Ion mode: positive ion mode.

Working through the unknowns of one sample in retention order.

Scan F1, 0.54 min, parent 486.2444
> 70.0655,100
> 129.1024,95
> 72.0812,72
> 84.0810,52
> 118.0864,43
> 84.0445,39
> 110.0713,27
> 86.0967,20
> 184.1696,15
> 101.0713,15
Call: Small ions: 129.1024 C6H13N2O+, 118.0864 C5H12NO2+, 110.0713 C5H8N3+, 101.0713 C4H9N2O+, 86.0967 C5H12N+, 84.0810 C5H10N+, 84.0445 C4H6NO+, 72.0812 C4H10N+, 70.0655 C4H8N+. Often a marker: 110.0713 (histidine immonium), 86.0967 (leucine or isoleucine immonium), 84.0810 (lysine or pipecolate immonium); isomers are possible. Ranked ion formulas (unconfirmed): C22H36N3O9+ (score 0.48, explains 97%). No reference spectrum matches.

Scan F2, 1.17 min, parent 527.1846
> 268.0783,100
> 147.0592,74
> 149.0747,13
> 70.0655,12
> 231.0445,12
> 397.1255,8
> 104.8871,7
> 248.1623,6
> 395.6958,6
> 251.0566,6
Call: Ion C19H35N4O9S2+, likely [M+H]+ of C19H34N4O9S2; structure open.
Structure candidates for C19H34N4O9S2 [M+H]+, most likely first: CC(C)(CO)C(O)C(=O)NCCC(=O)NCCSSCC(NC(=O)CCC(N)C(=O)O)C(=O)O (in silico): 0.21 | none of these: 0.79
Annotated peaks: 397.1255 C18H25N2O4S2+ (CH10N2O5 lost) | 149.0747 C5H13N2OS+ | 147.0592 C5H11N2OS+ | 70.0655 C4H8N+

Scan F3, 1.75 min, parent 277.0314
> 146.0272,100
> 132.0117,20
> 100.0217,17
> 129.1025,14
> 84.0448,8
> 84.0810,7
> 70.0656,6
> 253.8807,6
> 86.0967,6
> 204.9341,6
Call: Ion C9H13N2O4S2+, likely [M+H]+ of C9H12N2O4S2; structure open.
Structure candidates for C9H12N2O4S2 [M+H]+, most likely first: O=C(O)C1CSC(CC2NC(C(=O)O)CS2)=N1 (in silico): 0.07 | O=C(O)C1CSC(N2CCC(=S)C2C(=O)O)N1: 0.03 | none of these: 0.90
Annotated peaks: 146.0272 C5H8NO2S+ (C4H5NO2S lost) | 132.0117 C4H6NO2S+ (C5H7NO2S lost) | 129.1025 C6H13N2O+ (C3O3S2 lost) | 100.0217 C4H6NS+ (C5H7NO4S lost) | 84.0810 C5H10N+ (C4H3NO4S2 lost) | 84.0448 C4H6NO+ (C5H7NO3S2 lost) | 70.0656 C4H8N+
